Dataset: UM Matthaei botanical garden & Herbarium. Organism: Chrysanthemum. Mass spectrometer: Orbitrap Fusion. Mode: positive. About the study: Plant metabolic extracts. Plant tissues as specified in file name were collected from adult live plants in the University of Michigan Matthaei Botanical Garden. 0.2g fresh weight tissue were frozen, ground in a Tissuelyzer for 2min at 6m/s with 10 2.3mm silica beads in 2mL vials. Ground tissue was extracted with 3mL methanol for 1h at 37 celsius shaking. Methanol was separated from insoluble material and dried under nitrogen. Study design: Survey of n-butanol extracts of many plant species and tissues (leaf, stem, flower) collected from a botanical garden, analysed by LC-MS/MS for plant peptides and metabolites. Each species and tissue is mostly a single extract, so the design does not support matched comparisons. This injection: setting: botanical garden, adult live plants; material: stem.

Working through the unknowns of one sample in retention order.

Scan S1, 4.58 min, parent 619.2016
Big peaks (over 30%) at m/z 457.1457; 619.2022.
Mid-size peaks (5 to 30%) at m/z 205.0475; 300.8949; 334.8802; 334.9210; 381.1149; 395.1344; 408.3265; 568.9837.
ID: Ion formula C30H35O14+; adduct and structure open. This scan alone may not settle the call.

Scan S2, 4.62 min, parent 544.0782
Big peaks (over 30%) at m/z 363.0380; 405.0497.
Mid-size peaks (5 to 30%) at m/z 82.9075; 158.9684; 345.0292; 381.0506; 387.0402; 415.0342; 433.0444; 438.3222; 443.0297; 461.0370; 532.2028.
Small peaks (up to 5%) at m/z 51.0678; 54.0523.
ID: Tentative formulas, best first: C18H26NO14S2+ 0.17. Losses from the precursor: C5H7NO3 to 415.0342.

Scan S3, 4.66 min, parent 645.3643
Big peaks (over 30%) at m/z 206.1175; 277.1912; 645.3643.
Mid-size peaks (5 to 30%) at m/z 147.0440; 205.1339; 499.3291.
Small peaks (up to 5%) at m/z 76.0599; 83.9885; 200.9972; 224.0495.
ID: Ion formula C36H53O10+; adduct and structure open. This scan alone may not settle the call.

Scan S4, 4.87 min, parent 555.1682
Big peaks (over 30%) at m/z 537.1582 [C23H30NaO13+ loss of H2O]; 555.1673 [C23H32NaO14+ precursor].
Mid-size peaks (5 to 30%) at m/z 401.1409 [C16H26NaO10+].
Small peaks (up to 5%) at m/z 163.0394; 334.9486.
ID: Ion formula probably C23H32NaO14+.
Structure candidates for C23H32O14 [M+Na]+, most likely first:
- CC=CC(O)=C1C(=O)C(O)(C2OC(CO)C(O)C(O)C2O)C(=O)C(C(O)C2OCC(O)C(C)C2O)=C1O (0.12)
- other (0.88)

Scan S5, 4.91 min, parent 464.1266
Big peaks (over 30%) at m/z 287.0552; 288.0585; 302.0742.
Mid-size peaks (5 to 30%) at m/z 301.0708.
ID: Ion formula probably C22H23O11+. The selected precursor is its M+1 isotope peak.

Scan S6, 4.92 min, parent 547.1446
Big peaks (over 30%) at m/z 379.0812 [C21H15O7+]; 391.0813; 409.0920 [C22H17O8+]; 475.1035 [C26H19O9+ loss of H8O4]; 481.1134 [C25H21O10+ loss of CH6O3]; 493.1136 [C26H21O10+ loss of 3 H2O]; 511.1242 [C26H23O11+ loss of 2 H2O].
Mid-size peaks (5 to 30%) at m/z 295.0601 [C17H11O5+]; 307.0602 [C18H11O5+]; 325.0710 [C18H13O6+]; 337.0702 [C19H13O6+]; 349.0716 [C20H13O6+]; 353.0651 [C19H13O7+]; 361.0702; 407.0757; 421.0925 [C23H17O8+]; 427.1021 [C22H19O9+]; 439.1032 [C23H19O9+]; 447.1077 [C25H19O8+]; 457.1116 [C23H21O10+ loss of C3H6O3]; 463.1018 [C25H19O9+ loss of CH8O4]; 529.1331 [C26H25O12+ loss of H2O].
ID: C26H27O13+; most likely C26H26O13 as [M+H]+. No structure assigned. Likely class: Flavonoids.
Structure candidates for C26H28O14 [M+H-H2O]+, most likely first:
- Schaftoside, O=c1cc(-c2ccc(O)cc2)oc2c(C3OCC(O)C(O)C3O)c(O)c(C3OC(CO)C(O)C(O)C3O)c(O)c12 (0.09)
- Isoschaftoside, O=c1cc(-c2ccc(O)cc2)oc2c(C3OC(CO)C(O)C(O)C3O)c(O)c(C3OCC(O)C(O)C3O)c(O)c12 (0.04)
- other (0.87)

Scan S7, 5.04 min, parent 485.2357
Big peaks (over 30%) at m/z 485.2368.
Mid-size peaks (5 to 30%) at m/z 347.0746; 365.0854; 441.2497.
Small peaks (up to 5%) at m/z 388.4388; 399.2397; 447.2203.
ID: Ion formula probably C24H37O10+. This scan alone may not settle the call.

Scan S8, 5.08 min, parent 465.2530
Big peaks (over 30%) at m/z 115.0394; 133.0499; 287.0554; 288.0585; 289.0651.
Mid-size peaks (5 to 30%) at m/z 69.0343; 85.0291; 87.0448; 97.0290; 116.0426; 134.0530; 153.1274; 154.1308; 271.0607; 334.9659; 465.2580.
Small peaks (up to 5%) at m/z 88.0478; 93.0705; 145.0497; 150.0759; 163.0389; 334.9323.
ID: Ion formula probably C21H38NO10+. The selected precursor is its M+1 isotope peak.

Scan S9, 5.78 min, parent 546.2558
Big peaks (over 30%) at m/z 85.0290 [C4H5O2+]; 127.0391 [C6H7O3+]; 141.0183 [C6H5O4+]; 145.0497 [C6H9O4+]; 163.0601 [C6H11O5+].
Mid-size peaks (5 to 30%) at m/z 91.0396 [C3H7O3+]; 97.0290 [C5H5O2+]; 159.0289 [C6H7O5+]; 177.0390 [C6H9O6+].
Small peaks (up to 5%) at m/z 67.0829; 71.0500; 78.9418; 83.0112; 109.0291; 118.0860; 131.0856; 160.1141; 203.9642; 285.0614; 377.8493.
ID: Ion formula probably C25H40NO12+. This ion alone may not settle the call.

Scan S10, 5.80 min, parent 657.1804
Big peaks (over 30%) at m/z 613.1909 [C29H34NaO13+ loss of CO2]; 657.1794 [C30H34NaO15+ precursor].
Mid-size peaks (5 to 30%) at m/z 106.9177; 271.0421 [C9H12NaO8+]; 334.9883 [C10H7O13+]; 335.0264 [C11H11O12+]; 335.0515 [C17H12NaO6+]; 552.8591; 571.1771 [C27H32NaO12+ loss of C3H2O3]; 614.2823.
ID: Ion formula probably C30H34NaO15+.

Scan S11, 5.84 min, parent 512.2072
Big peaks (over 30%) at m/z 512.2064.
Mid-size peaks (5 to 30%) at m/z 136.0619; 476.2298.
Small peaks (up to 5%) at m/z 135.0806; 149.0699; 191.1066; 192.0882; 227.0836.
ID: Losses from the precursor: HCl to 476.2298. Low-mass fragments fit 136.0619 C5H6N5+. Commonly read as 136.0619 (protonated adenine), though other structures fit.

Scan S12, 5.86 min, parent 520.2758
Big peaks (over 30%) at m/z 57.0708 [C4H9+]; 85.0654 [C5H9O+]; 105.0186 [C3H5O4+]; 121.1015 [C9H13+]; 127.0395 [C6H7O3+]; 219.1746 [C15H23O+].
Mid-size peaks (5 to 30%) at m/z 81.0704 [C6H9+]; 85.0289 [C4H5O2+]; 93.0704 [C7H9+]; 107.0860 [C8H11+]; 109.0290 [C6H5O2+]; 119.0860 [C9H11+]; 135.1171 [C10H15+]; 145.0496 [C6H9O4+]; 145.1012 [C11H13+]; 151.1118 [C10H15O+]; 153.1275 [C10H17O+]; 231.0503 [C9H11O7+]; 237.1852 [C15H25O2+]; 271.0593 [C15H11O5+]; 272.0630; 335.0052.
ID: Ion formula probably C24H42NO11+.

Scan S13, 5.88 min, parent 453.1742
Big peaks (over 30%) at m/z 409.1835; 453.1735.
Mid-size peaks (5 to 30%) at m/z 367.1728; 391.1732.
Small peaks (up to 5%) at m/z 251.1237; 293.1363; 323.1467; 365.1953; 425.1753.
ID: Tentative formulas, best first: C16H30N4O9P+ 0.10. Losses from the precursor: CO2 to 409.1835, C3H2O3 to 367.1728.

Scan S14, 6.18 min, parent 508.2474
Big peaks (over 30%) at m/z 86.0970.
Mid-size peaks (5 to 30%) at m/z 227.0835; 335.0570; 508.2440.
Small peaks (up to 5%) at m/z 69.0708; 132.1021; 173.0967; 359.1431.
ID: Tentative formulas, best first: C25H38N3O6S+ 0.10. Low-mass fragments fit 86.0970 C5H12N+. Commonly read as 86.0970 (leucine or isoleucine immonium), though other structures fit.

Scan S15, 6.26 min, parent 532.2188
Big peaks (over 30%) at m/z 167.0856 [C13H11+]; 284.1646 [C18H22NO2+].
Mid-size peaks (5 to 30%) at m/z 57.0707 [C4H9+]; 127.0393 [C6H7O3+]; 152.0621 [C12H8+•]; 165.0700 [C13H9+]; 166.0779; 167.1306; 266.1542 [C18H20NO+].
Small peaks (up to 5%) at m/z 81.0342; 85.0291; 105.0185; 109.0287; 141.0697; 142.0780; 145.0494; 155.0861; 168.1386; 169.0648; 193.0648; 210.0909; 231.0505.
ID: Ion formula probably C27H34NO10+.

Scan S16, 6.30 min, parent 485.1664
Big peaks (over 30%) at m/z 109.0289 [C6H5O2+]; 127.0393 [C6H7O3+]; 485.1646 [C22H29O12+ precursor].
Mid-size peaks (5 to 30%) at m/z 69.0343 [C4H5O+]; 81.0342 [C5H5O+]; 83.0496 [C5H7O+]; 85.0290 [C4H5O2+]; 95.0498 [C6H7O+]; 97.0291 [C5H5O2+]; 99.0447 [C5H7O2+]; 105.0186 [C3H5O4+]; 121.1014 [C9H13+]; 149.0962 [C10H13O+]; 151.1121 [C10H15O+]; 171.0288 [C7H7O5+]; 189.0399 [C7H9O6+]; 193.1222 [C12H17O2+]; 213.0393 [C9H9O6+]; 231.0503 [C9H11O7+]; 235.1335 [C14H19O3+]; 259.1331 [C16H19O3+]; 321.1329 [C17H21O6+].
ID: C22H29O12+; most likely C22H28O12 as [M+H]+. No structure assigned.

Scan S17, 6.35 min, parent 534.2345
Big peaks (over 30%) at m/z 141.0700 [C11H9+]; 286.1803 [C18H24NO2+].
Mid-size peaks (5 to 30%) at m/z 57.0707 [C4H9+]; 91.0548 [C7H7+]; 128.0625; 129.0701 [C10H9+]; 154.0778 [C12H10+•]; 167.0856 [C13H11+]; 168.1386 [C10H18NO+]; 169.1013 [C13H13+]; 195.0805 [C14H11O+]; 212.1073 [C14H14NO+]; 268.1700 [C18H22NO+].
Small peaks (up to 5%) at m/z 69.0342 [C4H5O+]; 85.0290; 105.0187; 127.0392 [C6H7O3+]; 152.0620; 153.0702; 167.1308; 185.0963; 187.1354.
ID: Ion formula probably C27H36NO10+.

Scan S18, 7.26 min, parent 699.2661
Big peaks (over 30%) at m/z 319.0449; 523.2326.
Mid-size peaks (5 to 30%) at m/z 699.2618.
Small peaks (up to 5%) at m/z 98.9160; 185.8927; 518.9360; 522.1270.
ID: Tentative formulas, best first: C36H43O14+ 0.37. Losses from the precursor: C6H8O6 to 523.2326.

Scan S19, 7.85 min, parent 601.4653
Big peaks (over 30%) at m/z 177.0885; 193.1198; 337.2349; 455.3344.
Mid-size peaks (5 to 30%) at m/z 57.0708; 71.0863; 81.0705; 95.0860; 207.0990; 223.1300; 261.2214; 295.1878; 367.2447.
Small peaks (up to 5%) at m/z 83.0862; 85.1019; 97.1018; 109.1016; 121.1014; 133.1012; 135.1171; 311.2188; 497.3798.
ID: Low-mass fragments fit 95.0860 C7H11+, 81.0705 C6H9+, 71.0863 C5H11+, 57.0708 C4H9+.

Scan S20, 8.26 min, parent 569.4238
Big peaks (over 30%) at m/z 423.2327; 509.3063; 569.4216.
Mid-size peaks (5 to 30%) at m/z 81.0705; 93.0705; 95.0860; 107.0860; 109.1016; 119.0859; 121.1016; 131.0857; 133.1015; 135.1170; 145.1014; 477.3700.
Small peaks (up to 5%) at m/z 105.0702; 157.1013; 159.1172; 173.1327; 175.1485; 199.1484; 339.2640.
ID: Low-mass fragments fit 145.1014 C11H13+, 135.1170 C10H15+, 133.1015 C10H13+, 131.0857 C10H11+, 121.1016 C9H13+, 119.0859 C9H11+, 109.1016 C8H13+, 107.0860 C8H11+, 95.0860 C7H11+, 93.0705 C7H9+, 81.0705 C6H9+.
